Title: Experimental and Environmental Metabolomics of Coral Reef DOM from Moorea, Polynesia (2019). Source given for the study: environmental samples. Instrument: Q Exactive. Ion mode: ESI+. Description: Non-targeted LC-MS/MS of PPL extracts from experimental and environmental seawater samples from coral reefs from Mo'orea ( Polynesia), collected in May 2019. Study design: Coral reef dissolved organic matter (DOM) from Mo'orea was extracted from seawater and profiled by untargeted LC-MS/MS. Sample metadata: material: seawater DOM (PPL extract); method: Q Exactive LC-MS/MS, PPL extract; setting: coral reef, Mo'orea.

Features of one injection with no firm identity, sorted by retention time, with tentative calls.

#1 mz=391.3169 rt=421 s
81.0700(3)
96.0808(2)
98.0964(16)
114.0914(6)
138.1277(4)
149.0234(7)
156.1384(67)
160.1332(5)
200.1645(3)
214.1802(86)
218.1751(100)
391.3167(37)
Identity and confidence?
Tentative formulas, best first: C20H43N2O5+ (score 0.88, explains 100%). Assuming C20H43N2O5+: fragment formulas: 218.1751 C11H24NO3+, 214.1802 C12H24NO2+, 160.1332 C8H18NO2+, 156.1384 C9H18NO+, 138.1277 C9H16N+, 114.0914 C6H12NO+, 98.0964 C6H12N+. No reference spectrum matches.

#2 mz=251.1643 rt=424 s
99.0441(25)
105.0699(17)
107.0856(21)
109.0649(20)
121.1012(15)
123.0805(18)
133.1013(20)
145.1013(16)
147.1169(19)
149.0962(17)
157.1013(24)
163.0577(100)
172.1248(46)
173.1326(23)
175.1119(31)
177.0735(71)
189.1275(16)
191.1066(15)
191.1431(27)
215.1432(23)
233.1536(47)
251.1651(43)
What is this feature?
Ion C15H23O3+, likely [M+H]+ of C15H22O3; structure open. Estimated probability 0.85.
Assigned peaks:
251.1651: C15H23O3+ (precursor)
233.1536: C15H21O2+ loss of H2O
215.1432: C15H19O+ loss of 2 H2O
191.1431: C13H19O+ loss of C2H4O2
191.1066: C12H15O2+ loss of C3H8O
189.1275: C13H17O+ loss of C2H6O2
175.1119: C12H15O+ loss of C3H8O2
173.1326: C13H17+ loss of C2H6O3
172.1248: C13H16+•
157.1013: C12H13+ loss of C3H10O3
149.0962: C10H13O+
147.1169: C11H15+
145.1013: C11H13+
133.1013: C10H13+
123.0805: C8H11O+
121.1012: C9H13+
109.0649: C7H9O+
107.0856: C8H11+
105.0699: C8H9+
99.0441: C5H7O2+

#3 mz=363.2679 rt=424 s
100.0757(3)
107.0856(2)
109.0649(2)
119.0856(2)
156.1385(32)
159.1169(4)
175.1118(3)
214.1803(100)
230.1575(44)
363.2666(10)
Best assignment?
Small ions: 156.1385 C9H18NO+. Tentative formulas, best first: C18H39N2O3S+ (score 0.08, explains 97%). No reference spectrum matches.

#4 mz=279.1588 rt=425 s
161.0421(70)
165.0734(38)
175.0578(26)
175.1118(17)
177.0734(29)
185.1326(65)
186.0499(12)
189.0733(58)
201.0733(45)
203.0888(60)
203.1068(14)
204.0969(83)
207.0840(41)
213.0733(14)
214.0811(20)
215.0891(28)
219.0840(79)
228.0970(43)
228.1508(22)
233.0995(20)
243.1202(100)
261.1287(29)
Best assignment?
The ion is C16H23O4+. A better scan would help confirm this. Much of the strong signal is not assigned to this ion.

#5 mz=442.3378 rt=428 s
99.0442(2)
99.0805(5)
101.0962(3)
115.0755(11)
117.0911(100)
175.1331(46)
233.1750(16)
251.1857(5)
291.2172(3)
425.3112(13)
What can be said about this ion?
Likely PPG (7), CC(O)COC(C)COC(C)COC(C)COC(C)COC(C)COC(C)CO (C21H44O8, [M+NH4]+). Estimated probability 0.76.
Candidates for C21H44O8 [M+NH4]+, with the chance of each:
PPG (7), CC(O)COC(C)COC(C)COC(C)COC(C)COC(C)COC(C)CO, p=76%
CC(O)COCC(C)OCC(C)OCC(C)OCC(C)OCC(C)OCC(C)O, p=4%
none of these, p=20%
Assigned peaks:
425.3112: C21H45O8+ loss of NH3
251.1857: C12H27O5+
233.1750: C12H25O4+
175.1331: C9H19O3+
117.0911: C6H13O2+
115.0755: C6H11O2+
99.0805: C6H11O+

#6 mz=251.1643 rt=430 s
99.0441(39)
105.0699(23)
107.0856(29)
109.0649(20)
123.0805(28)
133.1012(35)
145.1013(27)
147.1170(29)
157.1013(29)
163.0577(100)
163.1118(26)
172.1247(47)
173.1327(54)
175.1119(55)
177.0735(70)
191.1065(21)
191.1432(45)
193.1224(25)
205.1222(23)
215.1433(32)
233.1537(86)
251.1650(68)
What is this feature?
Ion C15H23O3+, likely [M+H]+ of C15H22O3; structure open. Estimated probability 0.85.
Assigned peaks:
251.1650: C15H23O3+ (precursor)
233.1537: C15H21O2+ loss of H2O
215.1433: C15H19O+ loss of 2 H2O
205.1222: C13H17O2+ loss of C2H6O
193.1224: C12H17O2+ loss of C3H6O
191.1432: C13H19O+ loss of C2H4O2
191.1065: C12H15O2+ loss of C3H8O
175.1119: C12H15O+ loss of C3H8O2
173.1327: C13H17+ loss of C2H6O3
172.1247: C13H16+•
163.1118: C11H15O+ loss of C4H8O2
157.1013: C12H13+ loss of C3H10O3
147.1170: C11H15+
145.1013: C11H13+
133.1012: C10H13+
123.0805: C8H11O+
109.0649: C7H9O+
107.0856: C8H11+
105.0699: C8H9+
99.0441: C5H7O2+

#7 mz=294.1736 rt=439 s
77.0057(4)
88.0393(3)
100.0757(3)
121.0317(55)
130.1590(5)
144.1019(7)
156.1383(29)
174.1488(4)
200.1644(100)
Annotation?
Ion C13H28NO4S+, likely [M+H]+ of C13H27NO4S; structure open. Estimated probability 0.85.
Assigned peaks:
200.1644: C11H22NO2+ loss of C2H6O2S
174.1488: C9H20NO2+
156.1383: C9H18NO+
144.1019: C7H14NO2+
130.1590: C8H20N+
121.0317: C4H9O2S+
77.0057: C2H5OS+

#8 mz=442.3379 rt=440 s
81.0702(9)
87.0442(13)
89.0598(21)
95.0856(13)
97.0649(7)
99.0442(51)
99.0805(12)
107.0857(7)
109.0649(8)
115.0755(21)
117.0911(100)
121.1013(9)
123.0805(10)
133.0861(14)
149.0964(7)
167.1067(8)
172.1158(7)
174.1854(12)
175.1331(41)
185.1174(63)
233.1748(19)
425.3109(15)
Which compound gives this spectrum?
[M+NH4]+ of C21H44O8; probably PPG (7), CC(O)COC(C)COC(C)COC(C)COC(C)COC(C)COC(C)CO or a near isomer. Estimated probability 0.77.
Candidates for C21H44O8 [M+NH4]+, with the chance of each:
PPG (7), CC(O)COC(C)COC(C)COC(C)COC(C)COC(C)COC(C)CO, p=42%
OCCCOCCCOCCCOCCCOCCCOCCCOCCCO, p=10%
CC(O)COCC(C)OCC(C)OCC(C)OCC(C)OCC(C)OCC(C)O, p=7%
none of these, p=41%
Assigned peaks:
425.3109: C21H45O8+ loss of NH3
233.1748: C12H25O4+
185.1174: C10H17O3+
175.1331: C9H19O3+
174.1854: C10H24NO+
167.1067: C10H15O2+
149.0964: C10H13O+
133.0861: C6H13O3+
123.0805: C8H11O+
121.1013: C9H13+
117.0911: C6H13O2+
115.0755: C6H11O2+
109.0649: C7H9O+
107.0857: C8H11+
99.0805: C6H11O+
99.0442: C5H7O2+
97.0649: C6H9O+
95.0856: C7H11+
89.0598: C4H9O2+
87.0442: C4H7O2+
81.0702: C6H9+
